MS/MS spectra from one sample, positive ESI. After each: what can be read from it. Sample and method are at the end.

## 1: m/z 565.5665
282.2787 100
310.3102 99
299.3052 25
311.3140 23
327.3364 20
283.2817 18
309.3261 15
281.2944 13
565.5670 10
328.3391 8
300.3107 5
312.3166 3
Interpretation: [M+H]+ of C36H72N2O2; probably N-[2-(hexadecanoylamino)ethyl]octadecanamide, CCCCCCCCCCCCCCCCCC(=O)NCCNC(=O)CCCCCCCCCCCCCCC or a near isomer. Class: Fatty Acyls. Eluted at 13.1 min.
Candidates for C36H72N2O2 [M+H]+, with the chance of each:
  N-[2-(hexadecanoylamino)ethyl]octadecanamide, CCCCCCCCCCCCCCCCCC(=O)NCCNC(=O)CCCCCCCCCCCCCCC 73%
  not listed 27%
Peaks:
  565.5670 C36H73N2O2+ (precursor)
  327.3364 C20H43N2O+
  310.3102 C20H40NO+
  309.3261 C20H41N2+
  299.3052 C18H39N2O+
  282.2787 C18H36NO+
  281.2944 C18H37N2+

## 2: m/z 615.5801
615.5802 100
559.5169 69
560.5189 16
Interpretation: Reads as inorganic or metal-containing ion. A better scan would help confirm this. Eluted at 12.0 min.

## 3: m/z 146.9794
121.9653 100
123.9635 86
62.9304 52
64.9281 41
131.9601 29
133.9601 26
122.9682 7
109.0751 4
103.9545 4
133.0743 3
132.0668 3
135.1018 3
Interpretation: Reads as inorganic or metal-containing ion. Eluted at 13.1 min.

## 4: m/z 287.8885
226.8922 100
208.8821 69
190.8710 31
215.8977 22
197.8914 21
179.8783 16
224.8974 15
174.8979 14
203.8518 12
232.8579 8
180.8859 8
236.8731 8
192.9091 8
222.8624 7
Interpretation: Reads as inorganic or metal-containing ion. Eluted at 13.3 min.

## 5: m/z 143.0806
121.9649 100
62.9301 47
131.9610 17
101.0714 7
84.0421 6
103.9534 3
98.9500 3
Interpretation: Ion formula probably C6H11N2O2+. Much of the strong signal is not assigned to this ion. Eluted at 13.1 min.

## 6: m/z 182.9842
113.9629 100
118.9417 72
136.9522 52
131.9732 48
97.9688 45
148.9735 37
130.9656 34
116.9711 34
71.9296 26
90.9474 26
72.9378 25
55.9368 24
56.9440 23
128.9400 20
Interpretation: Reads as inorganic or metal-containing ion. Eluted at 13.4 min.

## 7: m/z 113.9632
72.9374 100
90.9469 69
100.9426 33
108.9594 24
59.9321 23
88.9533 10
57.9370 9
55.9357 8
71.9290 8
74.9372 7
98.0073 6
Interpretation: Reads as inorganic or metal-containing ion. Eluted at 13.3 min.

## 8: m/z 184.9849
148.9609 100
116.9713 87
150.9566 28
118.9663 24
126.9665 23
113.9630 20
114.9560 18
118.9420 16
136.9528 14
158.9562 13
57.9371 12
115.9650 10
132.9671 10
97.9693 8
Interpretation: Reads as inorganic or metal-containing ion. Eluted at 13.3 min.

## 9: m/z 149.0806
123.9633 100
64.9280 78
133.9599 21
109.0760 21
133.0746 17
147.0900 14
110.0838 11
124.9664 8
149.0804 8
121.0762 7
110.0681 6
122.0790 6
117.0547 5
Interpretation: Low-mass fragments fit 117.0547 C5H9O3+. No formula scored well. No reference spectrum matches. Eluted at 13.1 min.

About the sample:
Source given for the study: food metagenome
Mass spectrometer: maXis
Preparation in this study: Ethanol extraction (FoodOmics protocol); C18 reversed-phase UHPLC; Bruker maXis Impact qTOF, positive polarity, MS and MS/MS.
Sample: material: Black tea; extract: ethanol; method: C18 reversed-phase UHPLC, maXis Impact, positive mode
Data set: Sytem wide MS class 2018 FoodOmics - Full
Accession: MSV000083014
